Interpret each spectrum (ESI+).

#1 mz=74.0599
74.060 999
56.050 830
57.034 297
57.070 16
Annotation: Tentatively Aminoacetone, CC(=O)CN (C3H7NO, [M+H]+). (p = 0.52). tR 2.1 min.
Peaks:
  56.050 C3H6N+ (H2O lost)
  57.034 C3H5O+ (NH3 lost)
  74.060 C3H8NO+ precursor
Chance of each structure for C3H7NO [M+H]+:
  0.52 Aminoacetone, CC(=O)CN
  0.48 not listed

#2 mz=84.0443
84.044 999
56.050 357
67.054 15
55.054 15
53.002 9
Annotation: C4H6NO+; most likely C4H5NO as [M+H]+. No structure assigned. (p = 0.80). tR 2.0 min.
Peaks:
  56.050 C3H6N+ (CO lost)
  84.044 C4H6NO+ precursor

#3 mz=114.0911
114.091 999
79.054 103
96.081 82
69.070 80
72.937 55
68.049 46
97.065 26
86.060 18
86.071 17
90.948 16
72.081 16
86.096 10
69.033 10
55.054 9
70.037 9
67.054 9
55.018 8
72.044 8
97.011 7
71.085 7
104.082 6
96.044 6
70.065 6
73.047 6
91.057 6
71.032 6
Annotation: Tentatively Caprolactam, OC1=NCCCCC1 (C6H11NO, [M+H]+). (p = 0.53). tR 2.1 min.
Peaks:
  55.018 C3H3O+ (C3H9N lost)
  55.054 C4H7+ (C2H5NO lost)
  67.054 C5H7+ (CH5NO lost)
  68.049 C4H6N+ (C2H6O lost)
  69.033 C4H5O+ (C2H7N lost)
  69.070 C5H9+ (CH3NO lost)
  70.065 C4H8N+ (C2H4O lost)
  71.085 C5H11+ (HNCO lost)
  72.044 C3H6NO+ (C3H6 lost)
  72.081 C4H10N+ (C2H2O lost)
  79.054 C6H7+ (H2O + NH3 lost)
  86.060 C4H8NO+ (C2H4 lost)
  86.096 C5H12N+ (CO lost)
  96.081 C6H10N+ (H2O lost)
  97.065 C6H9O+ (NH3 lost)
  114.091 C6H12NO+ precursor
Chance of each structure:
  0.53 Caprolactam, OC1=NCCCCC1 as [M+H]+
  0.04 Aminocaproic acid, NCCCCCC(=O)O as [M+H-H2O]+
  0.43 not listed

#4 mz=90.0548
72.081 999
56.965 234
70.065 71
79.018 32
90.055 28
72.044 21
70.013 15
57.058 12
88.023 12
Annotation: Ion formula C3H8NO2+; adduct and structure open. Much of the strong signal is not assigned to this ion. tR 2.0 min.

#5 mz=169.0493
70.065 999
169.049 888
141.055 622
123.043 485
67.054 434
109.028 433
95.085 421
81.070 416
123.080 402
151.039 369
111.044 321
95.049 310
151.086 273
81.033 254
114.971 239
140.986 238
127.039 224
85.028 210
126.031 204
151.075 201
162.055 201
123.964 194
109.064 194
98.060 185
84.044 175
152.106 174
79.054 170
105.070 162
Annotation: Mass differences fit H2O to 151.039, CO to 141.055, CH2O2 to 123.043, C2H4O2 to 109.028. Fragments with one fitting formula: 141.055 C7H9O3+, 127.039 C6H7O3+, 123.043 C7H7O2+, 111.044 C6H7O2+, 109.064 C7H9O+, 109.028 C6H5O2+, 95.049 C6H7O+, 85.028 C4H5O2+, 81.070 C6H9+, 81.033 C5H5O+, 79.054 C6H7+, 67.054 C5H7+. tR 2.1 min.

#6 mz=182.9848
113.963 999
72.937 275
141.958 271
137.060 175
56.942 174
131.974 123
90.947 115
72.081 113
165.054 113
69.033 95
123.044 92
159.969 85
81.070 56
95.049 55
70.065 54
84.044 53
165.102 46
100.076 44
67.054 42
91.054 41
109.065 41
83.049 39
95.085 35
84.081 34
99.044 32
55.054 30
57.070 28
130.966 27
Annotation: Reads as inorganic or metal-containing ion. (p = 0.80). tR 2.1 min.

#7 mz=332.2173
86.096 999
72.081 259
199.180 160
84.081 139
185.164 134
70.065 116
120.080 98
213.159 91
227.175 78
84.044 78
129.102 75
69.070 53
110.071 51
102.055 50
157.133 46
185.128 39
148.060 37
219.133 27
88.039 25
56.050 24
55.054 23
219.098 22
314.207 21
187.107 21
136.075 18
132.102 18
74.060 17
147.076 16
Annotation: C15H30N3O5+; most likely C15H29N3O5 as [M+H]+. No structure assigned. Class: Polypeptides. (p = 0.97). tR 2.2 min.
Peaks:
  69.070 C5H9+
  70.065 C4H8N+
  72.081 C4H10N+
  84.044 C4H6NO+
  84.081 C5H10N+
  86.096 C5H12N+
  102.055 C4H8NO2+
  110.071 C5H8N3+
  120.080 C8H10N+
  129.102 C6H13N2O+
  157.133 C8H17N2O+
  185.164 C10H21N2O+
  199.180 C11H23N2O+
  213.159 C11H21N2O2+
  227.175 C12H23N2O2+
Chance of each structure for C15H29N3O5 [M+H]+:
  0.09 Ile-Ile-Ser, CCC(C)C(N)C(=O)NC(C(=O)NC(CO)C(=O)O)C(C)CC
  0.08 Ile-Leu-Ser, CCC(C)C(N)C(=O)NC(CC(C)C)C(=O)NC(CO)C(=O)O
  0.07 Leu-Ile-Ser, CCC(C)C(NC(=O)C(N)CC(C)C)C(=O)NC(CO)C(=O)O
  0.05 Leu-Leu-Ser, CC(C)CC(N)C(=O)NC(CC(C)C)C(=O)NC(CO)C(=O)O
  0.71 not listed

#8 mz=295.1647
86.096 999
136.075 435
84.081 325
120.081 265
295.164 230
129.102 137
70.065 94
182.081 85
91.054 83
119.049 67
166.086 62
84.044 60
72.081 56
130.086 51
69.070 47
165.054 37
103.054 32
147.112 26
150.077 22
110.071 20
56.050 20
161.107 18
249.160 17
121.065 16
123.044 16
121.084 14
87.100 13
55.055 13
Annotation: Likely H-Tyr-Leu-OH, CC(C)CC(NC(=O)C(N)Cc1ccc(O)cc1)C(=O)O or a close isomer (C15H22N2O4, [M+H]+). Class: Carboxylic acids and derivatives. (p = 0.74). tR 2.2 min.
Peaks:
  69.070 C5H9+
  70.065 C4H8N+
  72.081 C4H10N+
  84.044 C4H6NO+
  84.081 C5H10N+
  86.096 C5H12N+
  91.054 C7H7+
  119.049 C8H7O+
  120.081 C8H10N+
  129.102 C6H13N2O+
  130.086 C6H12NO2+
  136.075 C8H10NO+
  166.086 C9H12NO2+
  182.081 C9H12NO3+
  295.164 C15H23N2O4+ precursor

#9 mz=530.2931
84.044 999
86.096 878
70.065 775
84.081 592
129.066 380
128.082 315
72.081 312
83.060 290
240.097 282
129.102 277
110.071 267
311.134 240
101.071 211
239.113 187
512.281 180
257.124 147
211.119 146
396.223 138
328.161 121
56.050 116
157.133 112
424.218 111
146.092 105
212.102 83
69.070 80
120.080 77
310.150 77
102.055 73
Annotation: C22H40N7O8+; most likely C22H39N7O8 as [M+H]+. No structure assigned. This scan alone may not settle the call. (p = 0.83). tR 2.2 min.
Peaks:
  56.050 C3H6N+
  69.070 C5H9+
  70.065 C4H8N+
  72.081 C4H10N+
  83.060 C4H7N2+
  84.044 C4H6NO+
  84.081 C5H10N+
  86.096 C5H12N+
  101.071 C4H9N2O+
  102.055 C4H8NO2+
  110.071 C5H8N3+
  120.080 C8H10N+
  128.082 C5H10N3O+
  129.066 C5H9N2O2+
  129.102 C6H13N2O+
  146.092 C5H12N3O2+
  157.133 C8H17N2O+
  211.119 C9H15N4O2+
  212.102 C9H14N3O3+
  239.113 C10H15N4O3+
  240.097 C10H14N3O4+
  310.150 C13H20N5O4+
  311.134 C13H19N4O5+
  328.161 C13H22N5O5+
  396.223 C18H30N5O5+
  424.218 C19H30N5O6+
  512.281 C22H38N7O7+ (H2O lost)

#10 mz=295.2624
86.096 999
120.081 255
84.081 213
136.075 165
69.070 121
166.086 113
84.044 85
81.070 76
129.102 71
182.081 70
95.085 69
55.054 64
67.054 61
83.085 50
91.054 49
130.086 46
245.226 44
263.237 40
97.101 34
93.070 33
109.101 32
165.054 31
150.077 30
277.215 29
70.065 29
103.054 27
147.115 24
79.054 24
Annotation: Fragments with one fitting formula: 95.085 C7H11+, 86.096 C5H12N+, 84.081 C5H10N+, 84.044 C4H6NO+, 83.085 C6H11+, 81.070 C6H9+, 69.070 C5H9+, 67.054 C5H7+, 55.054 C4H7+. tR 2.1 min.

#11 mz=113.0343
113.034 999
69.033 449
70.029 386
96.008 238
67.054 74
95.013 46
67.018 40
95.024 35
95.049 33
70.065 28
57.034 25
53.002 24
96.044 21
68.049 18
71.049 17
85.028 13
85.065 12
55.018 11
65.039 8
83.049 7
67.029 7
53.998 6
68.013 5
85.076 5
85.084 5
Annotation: Tentatively Uracil, O=c1cc[nH]c(=O)[nH]1 (C4H4N2O2, [M+H]+). Class: Diazines. (p = 0.69). tR 2.1 min.
Peaks:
  53.002 C3HO+ (CH4N2O lost)
  57.034 C3H5O+ (CN2O lost)
  70.029 C3H4NO+ (HNCO lost)
  95.024 C4H3N2O+ (H2O lost)
  96.008 C4H2NO2+ (NH3 lost)
  113.034 C4H5N2O2+ precursor
Chance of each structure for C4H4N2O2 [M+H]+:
  0.69 Uracil, O=c1cc[nH]c(=O)[nH]1
  0.31 not listed

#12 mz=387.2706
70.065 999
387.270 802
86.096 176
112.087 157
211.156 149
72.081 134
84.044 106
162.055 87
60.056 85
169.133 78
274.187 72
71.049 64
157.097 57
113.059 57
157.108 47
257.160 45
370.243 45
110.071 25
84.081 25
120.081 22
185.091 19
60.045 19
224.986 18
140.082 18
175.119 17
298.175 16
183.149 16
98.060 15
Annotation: C17H35N6O4+; most likely C17H34N6O4 as [M+H]+. No structure assigned. Class: Polypeptides. (p = 0.94). tR 2.0 min.
Peaks:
  70.065 C4H8N+
  71.049 C4H7O+
  72.081 C4H10N+
  84.044 C4H6NO+
  86.096 C5H12N+
  112.087 C5H10N3+
  113.059 C6H9O2+
  157.097 C7H13N2O2+
  157.108 C6H13N4O+
  162.055 C9H8NO2+
  169.133 C9H17N2O+
  211.156 C10H19N4O+
  257.160 C11H21N4O3+
  274.187 C11H24N5O3+
  387.270 C17H35N6O4+ precursor
Chance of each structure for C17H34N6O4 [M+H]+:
  0.17 Arg-Val-Ile, CCC(C)C(NC(=O)C(NC(=O)C(N)CCCN=C(N)N)C(C)C)C(=O)O
  0.09 Arg-Val-Leu, CC(C)CC(NC(=O)C(NC(=O)C(N)CCCN=C(N)N)C(C)C)C(=O)O
  0.74 not listed

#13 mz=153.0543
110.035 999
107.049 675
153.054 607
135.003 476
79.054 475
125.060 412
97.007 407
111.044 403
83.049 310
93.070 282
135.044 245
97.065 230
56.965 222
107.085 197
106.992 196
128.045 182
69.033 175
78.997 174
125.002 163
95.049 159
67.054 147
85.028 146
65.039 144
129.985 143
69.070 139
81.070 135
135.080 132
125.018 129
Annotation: Ion formula C8H9O3+; adduct and structure open. (p = 1.00). tR 2.1 min.
Peaks:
  65.039 C5H5+ (C3H4O3 lost)
  67.054 C5H7+ (C3H2O3 lost)
  69.033 C4H5O+ (C4H4O2 lost)
  69.070 C5H9+ (C3O3 lost)
  79.054 C6H7+ (C2H2O3 lost)
  81.070 C6H9+ (C2O3 lost)
  83.049 C5H7O+ (C3H2O2 lost)
  85.028 C4H5O2+ (C4H4O lost)
  95.049 C6H7O+ (C2H2O2 lost)
  97.065 C6H9O+ (C2O2 lost)
  107.049 C7H7O+ (CH2O2 lost)
  111.044 C6H7O2+ (C2H2O lost)
  125.060 C7H9O2+ (CO lost)
  135.044 C8H7O2+ (H2O lost)
  153.054 C8H9O3+ precursor

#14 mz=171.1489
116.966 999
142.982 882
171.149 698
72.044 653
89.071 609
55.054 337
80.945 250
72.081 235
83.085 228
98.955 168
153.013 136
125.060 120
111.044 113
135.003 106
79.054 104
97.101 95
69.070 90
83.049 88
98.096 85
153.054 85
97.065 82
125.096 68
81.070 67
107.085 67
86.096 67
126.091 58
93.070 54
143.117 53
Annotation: C9H19N2O+; most likely C9H18N2O as [M+H]+. No structure assigned. tR 2.0 min.

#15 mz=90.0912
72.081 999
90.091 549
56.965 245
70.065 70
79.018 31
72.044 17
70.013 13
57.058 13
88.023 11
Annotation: [M+H]+ of C4H11NO; a weak lead is Dimethylethanolamine, CN(C)CCO or something close to it. Class: Organonitrogen compounds. (p = 0.51). tR 2.0 min.
Peaks:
  72.081 C4H10N+ (H2O lost)
  90.091 C4H12NO+ precursor
Chance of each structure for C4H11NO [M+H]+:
  0.49 Dimethylethanolamine, CN(C)CCO
  0.51 not listed

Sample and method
Source: Mus musculus
Instrument: Q Exactive
Study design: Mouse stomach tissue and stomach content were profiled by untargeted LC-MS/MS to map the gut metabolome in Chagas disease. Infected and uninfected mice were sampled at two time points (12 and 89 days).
Material: stomach tissue
Method: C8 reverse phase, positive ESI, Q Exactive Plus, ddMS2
Dataset: Mice GIMap Stomach Positive
Repository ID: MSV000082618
